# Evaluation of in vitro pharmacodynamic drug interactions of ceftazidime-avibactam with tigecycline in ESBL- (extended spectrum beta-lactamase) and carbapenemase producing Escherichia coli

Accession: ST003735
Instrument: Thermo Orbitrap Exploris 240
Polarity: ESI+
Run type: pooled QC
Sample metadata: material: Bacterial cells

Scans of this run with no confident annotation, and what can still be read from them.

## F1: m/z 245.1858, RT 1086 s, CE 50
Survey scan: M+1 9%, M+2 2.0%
59.0208 (3) 69.0697 (5)[C5H9+] 70.0651 (12)[C4H8N+] 86.0963 (100)[C5H12N+] 120.0806 (5)[C8H10N+] 132.1346 (3)
Interpretation: [M+H]+ of C12H24N2O3; a weak lead is H-Leu-Ile-OH, CCC(C)C(NC(=O)C(N)CC(C)C)C(=O)O or something close to it. Likely class: Carboxylic acids and derivatives.

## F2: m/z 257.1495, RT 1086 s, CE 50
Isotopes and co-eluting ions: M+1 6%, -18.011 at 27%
70.0650 (25)[C4H8N+] 84.0806 (9)[C5H10N+] 98.0600 (58)[C5H8NO+] 98.0964 (100)[C6H12N+] 112.1110 (5) 126.0556 (10)[C6H8NO2+]
Interpretation: C12H21N2O4+; most likely C12H20N2O4 as [M+H]+. No structure assigned. Likely class: Carboxylic acids and derivatives.
Candidates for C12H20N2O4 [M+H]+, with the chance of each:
CCC(C)C(NC(=O)CN1CCCC1=O)C(=O)O (0.10)
CC(C)CC(NC(=O)C1CCCN1C=O)C(=O)O (in silico) (0.06)
CCC(C)C(NC(=O)C1CCCN1C=O)C(=O)O (in silico) (0.05)
CC(C)CC(NC(=O)CN1CCCC1=O)C(=O)O (0.03)
none of these (0.76)

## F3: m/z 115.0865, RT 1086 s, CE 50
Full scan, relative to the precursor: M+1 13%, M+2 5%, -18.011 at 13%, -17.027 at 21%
70.0650 (100)[C4H8N+ (loss of CH3NO)] 97.0760 (4) 112.9262 (2) 115.0865 (10)[precursor]
Interpretation: Ion formula C5H11N2O+; adduct and structure open.
Candidates, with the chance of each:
Ornithine, NCCCC(N)C(=O)O as [M+H-H2O]+ (0.30)
prolinamide, NC(=O)C1CCCN1 as [M+H]+ (0.06)
3-aminopiperidin-2-one, NC1CCCNC1=O as [M+H]+ (0.03)
none of these (0.61)

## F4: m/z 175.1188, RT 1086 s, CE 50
54.8958 (11) 60.0556 (34) 70.0651 (100)[C4H8N+] 72.0808 (25)[C4H10N+] 84.0806 (46)[C5H10N+ (loss of CH5N3O2)] 103.0593 (11) 112.0759 (55) 116.0700 (15)[C5H10NO2+ from *CCCC(N)C(=O)O] 132.0663 (13) 158.1656 (12)
Interpretation: Likely Arginine, NC(N)=NCCCC(N)C(=O)O (C6H14N4O2, [M+H]+). The spectrum may be mixed.
Candidates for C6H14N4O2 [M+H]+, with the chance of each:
Arginine, NC(N)=NCCCC(N)C(=O)O (0.74)
none of these (0.26)

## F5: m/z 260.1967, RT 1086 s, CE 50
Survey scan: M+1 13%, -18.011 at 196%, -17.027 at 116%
84.0807 (100)[C5H10N+] 86.0967 (33)[C5H12N+] 129.1034 (12) 231.8391 (11)
Interpretation: [M+H]+ of C12H25N3O3; a weak lead is leucyllysine, CC(C)CC(N)C(=O)NC(CCCCN)C(=O)O or something close to it. Likely class: Carboxylic acids and derivatives.
Candidates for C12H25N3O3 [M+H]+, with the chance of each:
H-Lys-Leu-OH, CC(C)CC(NC(=O)C(N)CCCCN)C(=O)O (0.30)
leucyllysine, CC(C)CC(N)C(=O)NC(CCCCN)C(=O)O (0.04)
none of these (0.66)

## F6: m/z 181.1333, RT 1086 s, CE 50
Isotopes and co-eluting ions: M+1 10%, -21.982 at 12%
70.0650 (100)[C4H8N+] 96.0803 (38)[C6H10N+ (loss of C4H7NO)] 125.0717 (48)[C6H9N2O+ (loss of C4H8)] 153.1389 (79)[C9H17N2+ (loss of CO)] 174.9315 (34) 181.1338 (89)[precursor]
Interpretation: C10H17N2O+; most likely C10H16N2O as [M+H]+. No structure assigned.
Candidates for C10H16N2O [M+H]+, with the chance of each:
2-(3,4-dihydro-2H-pyrrol-4-yl)piperidine-1-carbaldehyde, O=CN1CCCCC1C1C=NCC1 (0.08)
Smipine, O=CN1CCCCC1C1=NCCC1 (0.07)
none of these (0.85)

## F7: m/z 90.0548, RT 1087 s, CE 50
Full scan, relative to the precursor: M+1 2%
44.0494 (100)[C2H6N+ (loss of CH2O2)] 72.0808 (2) 90.0548 (5)[precursor]
Interpretation: Tentatively Alanine, CC(N)C(=O)O (C3H7NO2, [M+H]+). Likely class: Carboxylic acids and derivatives.
Candidates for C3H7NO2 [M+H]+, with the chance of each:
Alanine, CC(N)C(=O)O (0.51)
Sarcosine, CNCC(=O)O (0.13)
none of these (0.36)

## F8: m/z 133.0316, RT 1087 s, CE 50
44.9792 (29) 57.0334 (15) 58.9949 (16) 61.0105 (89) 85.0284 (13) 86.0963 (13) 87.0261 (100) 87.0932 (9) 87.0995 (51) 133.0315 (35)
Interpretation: Neutral losses: CH2O2 to 87.0261. By mass alone: 85.0284 C4H5O2+, 57.0334 C3H5O+. The spectrum may be mixed.

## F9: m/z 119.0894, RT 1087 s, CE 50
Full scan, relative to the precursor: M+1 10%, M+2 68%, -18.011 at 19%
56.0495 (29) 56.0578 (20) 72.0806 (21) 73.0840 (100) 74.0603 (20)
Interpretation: Neutral losses: CH2O2 to 73.0840.

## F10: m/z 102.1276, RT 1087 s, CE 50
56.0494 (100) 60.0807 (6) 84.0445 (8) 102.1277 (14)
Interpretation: Ion formula C6H16N+; adduct and structure open. The spectrum may be mixed.

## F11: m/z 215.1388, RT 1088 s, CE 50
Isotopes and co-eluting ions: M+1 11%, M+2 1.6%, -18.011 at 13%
70.0650 (100)[C4H8N+] 72.0807 (1) 84.0810 (1) 116.0710 (1) 132.0655 (2) 187.1227 (2) 215.1391 (2)[precursor]
Interpretation: [M+H]+ of C10H18N2O3; probably H-Pro-Val-OH, CC(C)C(NC(=O)C1CCCN1)C(=O)O or a near isomer. Likely class: Carboxylic acids and derivatives.
Candidates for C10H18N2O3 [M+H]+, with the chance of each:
H-Pro-Val-OH, CC(C)C(NC(=O)C1CCCN1)C(=O)O (0.78)
none of these (0.22)

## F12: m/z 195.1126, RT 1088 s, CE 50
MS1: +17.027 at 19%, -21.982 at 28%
45.0334 (26)[C2H5O+] 64.0549 (20) 70.0650 (100)[C4H8N+] 84.0441 (23)[C4H6NO+] 98.0601 (42)[C5H8NO+ (loss of C5H7NO)] 170.1791 (18) 195.1134 (81)[precursor]
Interpretation: C10H15N2O2+; most likely C10H14N2O2 as [M+H]+. No structure assigned.
Candidates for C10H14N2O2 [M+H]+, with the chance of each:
O=C1C2CCCN2C(=O)C2CCCN12 (0.42)
none of these (0.58)

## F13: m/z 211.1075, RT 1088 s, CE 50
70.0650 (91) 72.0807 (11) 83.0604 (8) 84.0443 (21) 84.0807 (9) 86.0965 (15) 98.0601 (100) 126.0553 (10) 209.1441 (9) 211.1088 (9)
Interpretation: By mass alone: 98.0601 C5H8NO+, 86.0965 C5H12N+, 84.0807 C5H10N+, 84.0443 C4H6NO+, 83.0604 C4H7N2+, 72.0807 C4H10N+, 70.0650 C4H8N+. Possible markers: 84.0443 (glutamate or glutamine fragment), 70.0650 (proline immonium). The spectrum may be mixed.

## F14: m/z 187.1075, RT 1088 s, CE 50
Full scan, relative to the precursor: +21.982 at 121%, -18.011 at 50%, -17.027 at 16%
61.9588 (15) 70.0651 (100)[C4H8N+] 142.0859 (17)[C7H12NO2+ (loss of CH3NO)] 164.9264 (15) 168.7881 (20)
Interpretation: C8H15N2O3+; most likely C8H14N2O3 as [M+H]+. No structure assigned. Likely class: Carboxylic acids and derivatives.
Candidates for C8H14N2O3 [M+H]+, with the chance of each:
Alanyl-proline, CC(N)C(=O)N1CCCC1C(=O)O (0.32)
none of these (0.68)

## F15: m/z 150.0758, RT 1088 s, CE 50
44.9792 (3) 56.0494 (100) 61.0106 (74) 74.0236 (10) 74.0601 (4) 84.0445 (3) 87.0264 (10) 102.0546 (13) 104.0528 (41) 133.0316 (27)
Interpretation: C5H12NO4+; most likely C5H11NO4 as [M+H]+. No structure assigned. Much of the strong signal is not assigned to this ion. The spectrum may be mixed.

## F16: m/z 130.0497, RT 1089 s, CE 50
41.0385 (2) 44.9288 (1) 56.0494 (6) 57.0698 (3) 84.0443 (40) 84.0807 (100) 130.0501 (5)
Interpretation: Ion formula C5H8NO3+; adduct and structure open. Much of the strong signal is not assigned to this ion. The spectrum may be mixed.

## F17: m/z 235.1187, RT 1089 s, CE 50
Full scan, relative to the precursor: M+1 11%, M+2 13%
70.0652 (32)[C4H8N+ pyrrolinium (proline/pyrrolidine immonium)] 82.0526 (10) 110.0713 (100)[C5H8N3+ histidine immonium] 162.1028 (13)[C9H12N3+ (loss of C2H3NO2)] 235.1195 (81)[precursor]
Interpretation: Likely Cyclo(his-pro), O=C1C(Cc2cnc[nH]2)N=C(O)C2CCCN12 (C11H14N4O2, [M+H]+).
Candidates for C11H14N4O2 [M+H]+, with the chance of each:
Cyclo(his-pro), O=C1C(Cc2cnc[nH]2)N=C(O)C2CCCN12 (0.86)
none of these (0.14)

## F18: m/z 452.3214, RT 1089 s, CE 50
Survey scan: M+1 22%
89.0599 (100)[C4H9O2+] 155.0703 (54)[C8H11O3+] 163.1330 (56)[C8H19O3+] 224.8838 (38)
Interpretation: [M+NH4]+ of C22H42O8; a weak lead is Bis[2-(2-butoxyethoxy)ethyl] hexandioate, CCCCOCCOCCOC(=O)CCCCC(=O)OCCOCCOCCCC or something close to it.
Candidates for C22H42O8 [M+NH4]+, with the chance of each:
Bis[2-(2-butoxyethoxy)ethyl] hexandioate, CCCCOCCOCCOC(=O)CCCCC(=O)OCCOCCOCCCC (0.29)
none of these (0.71)

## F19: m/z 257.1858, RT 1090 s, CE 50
70.0650 (29)[C4H8N+] 98.0599 (51)[C5H8NO+] 98.0964 (100)[C6H12N+] 110.0702 (5) 126.0551 (13)[C6H8NO2+]
Interpretation: Best ion formula, uncertain: C13H25N2O3+. The spectrum may be mixed.

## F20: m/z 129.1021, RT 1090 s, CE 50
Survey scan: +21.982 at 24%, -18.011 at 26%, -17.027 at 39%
83.0686 (7) 84.0443 (17)[C4H6NO+ (loss of C2H7N)] 84.0806 (100)[C5H10N+ (loss of CH3NO)] 91.9685 (6) 129.1019 (23)[precursor]
Interpretation: C6H13N2O+; most likely C6H12N2O as [M+H]+. No structure assigned.
Candidates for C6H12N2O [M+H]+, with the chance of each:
NC1CCCCNC1=O (0.26)
Piperidine-2-carboxamide, NC(=O)C1CCCCN1 (0.06)
5-(dimethylamino)pyrrolidin-2-one, CN(C)C1CCC(=O)N1 (0.05)
none of these (0.63)

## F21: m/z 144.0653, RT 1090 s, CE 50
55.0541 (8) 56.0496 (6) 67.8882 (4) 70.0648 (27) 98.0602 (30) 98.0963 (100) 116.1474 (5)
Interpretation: C6H10NO3+; most likely C6H9NO3 as [M+H]+. No structure assigned. Much of the strong signal is not assigned to this ion. The spectrum may be mixed.

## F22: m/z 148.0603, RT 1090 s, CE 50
56.0494 (36)[C3H6N+ (loss of C2H4O4)] 57.0336 (28)[C3H5O+ (loss of C2H5NO3)] 84.0443 (100)[C4H6NO+ (loss of CH2O2 + H2O)] 84.0808 (27) 85.0843 (52) 94.9813 (21)
Interpretation: Likely glutamic acid, NC(CCC(=O)O)C(=O)O (C5H9NO4, [M+H]+). The spectrum may be mixed.
Candidates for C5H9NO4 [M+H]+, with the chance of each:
glutamic acid, NC(CCC(=O)O)C(=O)O (0.87)
none of these (0.13)

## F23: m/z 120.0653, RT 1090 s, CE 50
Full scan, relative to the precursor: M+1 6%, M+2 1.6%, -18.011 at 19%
56.0494 (73)[C3H6N+ (loss of CH2O2 + H2O)] 57.0334 (6)[C3H5O+ (loss of CH5NO2)] 74.0599 (83)[C3H8NO+ (loss of CH2O2)] 84.0443 (4) 91.0542 (9) 93.0699 (18) 95.0488 (4) 102.0549 (19)[C4H8NO2+ (loss of H2O)] 103.0541 (100) 105.0447 (5)
Interpretation: Ion formula C4H10NO3+; adduct and structure open. Likely class: Carboxylic acids and derivatives.

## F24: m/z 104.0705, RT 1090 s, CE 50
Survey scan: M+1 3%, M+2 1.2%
56.0494 (100)[C3H6N+ (loss of CH4O2)] 57.0334 (6)[C3H5O+ (loss of CH5NO)] 58.0650 (14)[C3H8N+ (loss of CH2O2)] 61.0105 (54) 69.0336 (3) 74.0600 (4)[C3H8NO+ (loss of CH2O)] 86.0597 (4) 87.0440 (9)[C4H7O2+ (loss of NH3)] 87.0998 (3) 104.0707 (9)[precursor]
Interpretation: C4H10NO2+; most likely C4H9NO2 as [M+H]+. No structure assigned.
Candidates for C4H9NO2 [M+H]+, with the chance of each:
(3-aminooxetan-3-yl)methanol, NC1(CO)COC1 (0.11)
none of these (0.89)

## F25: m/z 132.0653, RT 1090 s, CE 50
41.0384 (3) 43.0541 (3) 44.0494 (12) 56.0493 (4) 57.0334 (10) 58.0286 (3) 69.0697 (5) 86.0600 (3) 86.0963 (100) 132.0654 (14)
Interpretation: Ion formula C5H10NO3+; adduct and structure open. Much of the strong signal is not assigned to this ion. The spectrum may be mixed.

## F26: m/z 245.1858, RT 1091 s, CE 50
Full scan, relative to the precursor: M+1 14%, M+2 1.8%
69.0698 (7)[C5H9+] 70.0651 (13)[C4H8N+] 86.0963 (100)[C5H12N+] 98.0600 (3) 120.0806 (3) 125.0710 (3) 181.0965 (4)
Interpretation: [M+H]+ of C12H24N2O3; a weak lead is H-Leu-Ile-OH, CCC(C)C(NC(=O)C(N)CC(C)C)C(=O)O or something close to it.

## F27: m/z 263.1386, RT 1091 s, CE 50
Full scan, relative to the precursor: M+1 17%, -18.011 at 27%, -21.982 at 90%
70.0650 (100)[C4H8N+] 84.8722 (4) 86.0964 (5)[C5H12N+] 218.7588 (4)
Interpretation: Best ion formula, uncertain: C14H19N2O3+.
Candidates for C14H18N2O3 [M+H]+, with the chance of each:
Prolylyphenylalanine, O=C(O)C(Cc1ccccc1)NC(=O)C1CCCN1 (0.29)
none of these (0.71)

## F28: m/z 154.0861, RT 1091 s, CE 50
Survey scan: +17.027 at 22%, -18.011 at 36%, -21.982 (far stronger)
45.9612 (17) 108.0810 (49)[C7H10N+ (loss of CH2O2)] 126.0912 (18)[C7H12NO+ (loss of CO)] 145.8848 (19) 154.0859 (100)[precursor]
Interpretation: C8H12NO2+; most likely C8H11NO2 as [M+H]+. No structure assigned.
Candidates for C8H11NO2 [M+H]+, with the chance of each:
6-amino-4-oxatricyclo[4.2.1.03,7]nonan-5-one, NC12CC3CC(OC1=O)C2C3 (0.10)
2-(5-ethyl-1H-pyrrol-2-yl)acetic acid, CCc1ccc(CC(=O)O)[nH]1 (0.04)
O=C(O)C1CC2CCCC2=N1 (0.03)
none of these (0.83)

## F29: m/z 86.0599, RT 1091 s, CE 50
41.0385 (31)[C3H5+ (loss of CH3NO)] 42.0337 (5)[C2H4N+ (loss of C2H4O)] 43.0541 (28)[C3H7+ (loss of HNCO)] 44.0494 (100)[C2H6N+ (loss of C2H2O)] 57.0572 (7) 58.0650 (3) 69.0334 (3) 69.0697 (36) 86.0599 (10)[precursor]
Interpretation: C4H8NO+; most likely C4H7NO as [M+H]+. No structure assigned. The spectrum may be mixed.
Candidates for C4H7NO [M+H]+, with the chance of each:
pyrrolidin-3-one, O=C1CCNC1 (0.10)
2-methylazetidin-3-one, CC1NCC1=O (0.03)
none of these (0.87)

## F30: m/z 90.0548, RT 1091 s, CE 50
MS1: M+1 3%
44.0494 (100)[C2H6N+ (loss of CH2O2)] 72.0808 (2) 90.0546 (5)[precursor]
Interpretation: Tentatively Alanine, CC(N)C(=O)O (C3H7NO2, [M+H]+). Likely class: Carboxylic acids and derivatives.
Candidates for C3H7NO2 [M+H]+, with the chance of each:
Alanine, CC(N)C(=O)O (0.51)
Sarcosine, CNCC(=O)O (0.13)
none of these (0.36)
